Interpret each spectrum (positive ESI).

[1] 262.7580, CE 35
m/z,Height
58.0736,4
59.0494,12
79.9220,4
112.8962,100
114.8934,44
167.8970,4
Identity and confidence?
Likely inorganic or metal-containing ion. A better scan would help confirm this. RT 1268 s.

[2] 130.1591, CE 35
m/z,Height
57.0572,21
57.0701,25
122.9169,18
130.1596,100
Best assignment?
Composition C8H20N+; not identified further. RT 1269 s.

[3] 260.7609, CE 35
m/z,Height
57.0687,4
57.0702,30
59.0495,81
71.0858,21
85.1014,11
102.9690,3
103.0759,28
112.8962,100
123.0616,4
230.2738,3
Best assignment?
Fragments with one fitting formula: 59.0495 C3H7O+, 57.0702 C4H9+. The spectrum may be mixed. RT 1268 s.

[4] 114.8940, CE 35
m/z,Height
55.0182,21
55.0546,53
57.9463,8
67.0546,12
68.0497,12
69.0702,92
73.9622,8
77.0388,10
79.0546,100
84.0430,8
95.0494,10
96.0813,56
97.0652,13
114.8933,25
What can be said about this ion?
No annotation. RT 1268 s.

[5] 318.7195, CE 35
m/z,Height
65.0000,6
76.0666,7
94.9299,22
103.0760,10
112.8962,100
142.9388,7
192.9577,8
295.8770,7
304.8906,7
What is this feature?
Likely inorganic or metal-containing ion. A better scan would help confirm this. The spectrum may be mixed. RT 1267 s.

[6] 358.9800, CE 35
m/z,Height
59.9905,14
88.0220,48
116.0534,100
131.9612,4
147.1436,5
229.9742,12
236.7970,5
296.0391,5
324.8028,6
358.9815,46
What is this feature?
Reads as aluminium adduct ion (AlC15H8O7S+). RT 1267 s.

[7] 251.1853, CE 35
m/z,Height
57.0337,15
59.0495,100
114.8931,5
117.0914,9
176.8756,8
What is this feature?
[M+H]+ of C12H26O5; best candidate, uncertain: Tetrapropylene glycol, CC(O)COC(C)COC(C)COC(C)CO. Class: Organooxygen compounds. RT 1268 s.
Fragment ions: m/z 57.0337 C3H5O+ (loss of C9H22O4); m/z 59.0495 C3H7O+ (loss of C9H20O4); m/z 117.0914 C6H13O2+ (loss of C6H14O3)
Structure candidates for C12H26O5 [M+H]+, most likely first: Tetrapropylene glycol, CC(O)COC(C)COC(C)COC(C)CO (53%); CC(O)COC(C)COCC(C)OCC(C)O (6%); 1-[2-[2-(2-hydroxypropoxy)propoxy]propoxy]propan-2-ol, CC(O)COCC(C)OCC(C)OCC(C)O (5%); CC(O)COCC(C)OC(C)COCC(C)O (5%); 3-[3-[3-(3-hydroxypropoxy)propoxy]propoxy]propan-1-ol, OCCCOCCCOCCCOCCCO (5%); other (26%)

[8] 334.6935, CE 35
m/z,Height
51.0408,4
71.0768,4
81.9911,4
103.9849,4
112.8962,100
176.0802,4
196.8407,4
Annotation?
Likely inorganic or metal-containing ion. RT 1270 s.

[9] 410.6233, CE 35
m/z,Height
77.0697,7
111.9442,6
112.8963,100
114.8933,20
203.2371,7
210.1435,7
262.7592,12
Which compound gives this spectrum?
Likely inorganic or metal-containing ion. A better scan would help confirm this. RT 1265 s.

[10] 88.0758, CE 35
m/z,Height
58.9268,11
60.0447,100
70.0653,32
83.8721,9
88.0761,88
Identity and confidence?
Likely formula C4H9NO ([M+H]+, ion C4H10NO+). RT 1268 s.
Fragment ions: m/z 60.0447 C2H6NO+ (loss of C2H4); m/z 70.0653 C4H8N+ (loss of H2O); m/z 88.0761 precursor
Structure candidates for C4H9NO [M+H]+, most likely first: N-ethylacetamide, CCNC(C)=O (38%); Butyramide, CCCC(N)=O (9%); N-cyclopropyl-N-methylhydroxylamine, CN(O)C1CC1 (5%); other (48%)

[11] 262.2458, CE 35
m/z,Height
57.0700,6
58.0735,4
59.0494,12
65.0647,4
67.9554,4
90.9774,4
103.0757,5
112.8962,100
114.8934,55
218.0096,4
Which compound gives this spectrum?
Composition C15H33O3+; not identified further. What was isolated is the M+1 isotope of that ion. The spectrum may be mixed. RT 1269 s.

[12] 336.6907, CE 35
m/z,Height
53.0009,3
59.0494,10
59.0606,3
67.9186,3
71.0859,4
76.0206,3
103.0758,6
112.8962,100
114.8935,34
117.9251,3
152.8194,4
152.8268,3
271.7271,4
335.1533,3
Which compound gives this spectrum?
Likely inorganic or metal-containing ion. RT 1268 s.

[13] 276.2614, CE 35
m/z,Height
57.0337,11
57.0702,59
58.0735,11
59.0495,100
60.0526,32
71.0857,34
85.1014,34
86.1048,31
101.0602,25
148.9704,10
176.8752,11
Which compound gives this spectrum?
Likely formula C16H34O3 ([M+H]+, ion C16H35O3+). What was isolated is the M+1 isotope of that ion. RT 1266 s.

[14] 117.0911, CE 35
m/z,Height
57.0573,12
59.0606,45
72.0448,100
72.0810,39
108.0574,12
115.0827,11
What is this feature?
Likely formula C6H12O2 ([M+H]+, ion C6H13O2+). Much of the strong signal is not assigned to this ion. The spectrum may be mixed. RT 1265 s.

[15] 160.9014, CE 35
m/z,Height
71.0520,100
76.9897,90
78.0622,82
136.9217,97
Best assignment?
Likely inorganic or metal-containing ion. A better scan would help confirm this. RT 1269 s.

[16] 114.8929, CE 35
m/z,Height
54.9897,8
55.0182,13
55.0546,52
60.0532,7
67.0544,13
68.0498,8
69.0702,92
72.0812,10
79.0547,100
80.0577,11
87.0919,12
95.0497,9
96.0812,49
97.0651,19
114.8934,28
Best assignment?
Not annotated. RT 1266 s.

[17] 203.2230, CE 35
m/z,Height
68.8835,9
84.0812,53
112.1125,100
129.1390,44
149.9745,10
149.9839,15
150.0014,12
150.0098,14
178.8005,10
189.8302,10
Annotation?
Composition C10H27N4+; not identified further. A better scan would help confirm this. Much of the strong signal is not assigned to this ion. RT 1269 s.

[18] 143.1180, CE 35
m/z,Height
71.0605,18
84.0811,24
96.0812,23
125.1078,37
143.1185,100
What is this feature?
Likely formula C7H14N2O ([M+H]+, ion C7H15N2O+). RT 1270 s.
Fragment ions: m/z 71.0605 C3H7N2+ (loss of C4H8O); m/z 84.0811 C5H10N+ (loss of C2H5NO); m/z 96.0812 C6H10N+ (loss of CH5NO); m/z 125.1078 C7H13N2+ (loss of H2O); m/z 143.1185 precursor

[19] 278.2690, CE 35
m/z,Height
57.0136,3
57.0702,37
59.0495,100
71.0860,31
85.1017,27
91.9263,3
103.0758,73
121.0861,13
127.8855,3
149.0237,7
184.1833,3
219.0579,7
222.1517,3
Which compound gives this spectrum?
Tentatively 1-[2-(2-methoxyethoxy)ethoxy]decane, CCCCCCCCCCOCCOCCOC or a related isomer (C15H32O3, [M+NH4]+). Class: Organooxygen compounds. RT 1266 s.
Fragment ions: m/z 57.0702 C4H9+; m/z 59.0495 C3H7O+; m/z 71.0860 C5H11+; m/z 85.1017 C6H13+ (loss of C9H23NO3); m/z 103.0758 C5H11O2+ (loss of C10H25NO); m/z 121.0861 C5H13O3+ (loss of C10H23N)
Structure candidates for C15H32O3 [M+NH4]+, most likely first: 1-[2-(2-methoxyethoxy)ethoxy]decane, CCCCCCCCCCOCCOCCOC (52%); 2-(1-decoxypropan-2-yloxy)ethanol, CCCCCCCCCCOCC(C)OCCO (4%); other (44%)

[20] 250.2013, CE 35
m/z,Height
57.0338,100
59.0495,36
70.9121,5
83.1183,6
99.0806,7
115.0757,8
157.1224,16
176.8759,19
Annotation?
Tentative composition C12H28NO4+. RT 1270 s.
Fragment ions: m/z 57.0338 C3H5O+ (loss of C9H23NO3); m/z 59.0495 C3H7O+ (loss of C9H21NO3); m/z 99.0806 C6H11O+ (loss of C6H17NO3); m/z 115.0757 C6H11O2+ (loss of C6H17NO2); m/z 157.1224 C9H17O2+ (loss of C3H11NO2)
Structure candidates for C12H24O4 [M+NH4]+, most likely first: C=CCOCC(C)OCC(C)OCC(C)O (31%); 2-[2-(2-prop-2-enoxypropoxy)propoxy]propan-1-ol, C=CCOC(C)COC(C)COC(C)CO (5%); other (64%)

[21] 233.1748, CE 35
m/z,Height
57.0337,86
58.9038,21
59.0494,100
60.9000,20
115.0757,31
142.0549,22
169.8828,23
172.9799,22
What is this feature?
Likely formula C12H24O4 ([M+H]+, ion C12H25O4+). RT 1267 s.
Fragment ions: m/z 57.0337 C3H5O+ (loss of C9H20O3); m/z 59.0494 C3H7O+ (loss of C9H18O3); m/z 115.0757 C6H11O2+ (loss of C6H14O2)

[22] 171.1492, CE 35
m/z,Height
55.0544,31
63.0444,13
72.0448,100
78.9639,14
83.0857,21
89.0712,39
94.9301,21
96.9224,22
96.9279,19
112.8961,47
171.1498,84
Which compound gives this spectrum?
[M+H]+ of C9H18N2O; best candidate, uncertain: 3-Cyclohexyl-1,1-dimethylurea, CN(C)C(=O)NC1CCCCC1. RT 1268 s.
Fragment ions: m/z 55.0544 C4H7+ (loss of C5H12N2O); m/z 72.0448 C3H6NO+ (loss of C6H13N); m/z 83.0857 C6H11+ (loss of C3H8N2O); m/z 89.0712 C3H9N2O+ (loss of C6H10); m/z 171.1498 precursor
Structure candidates for C9H18N2O [M+H]+, most likely first: 3-Cyclohexyl-1,1-dimethylurea, CN(C)C(=O)NC1CCCCC1 (59%); N,N,4,4,6-pentamethyl-5,6-dihydro-1,3-oxazin-2-amine, CC1CC(C)(C)N=C(N(C)C)O1 (5%); other (36%)

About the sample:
Source: Vibrio cholerae
MS platform: Thermo Fusion Orbitrap
Strain: N16961 background
Method: hilic pos
Material: bacterial cells
Genotype: wild type
Run details: sample source: Bacterial origin
Data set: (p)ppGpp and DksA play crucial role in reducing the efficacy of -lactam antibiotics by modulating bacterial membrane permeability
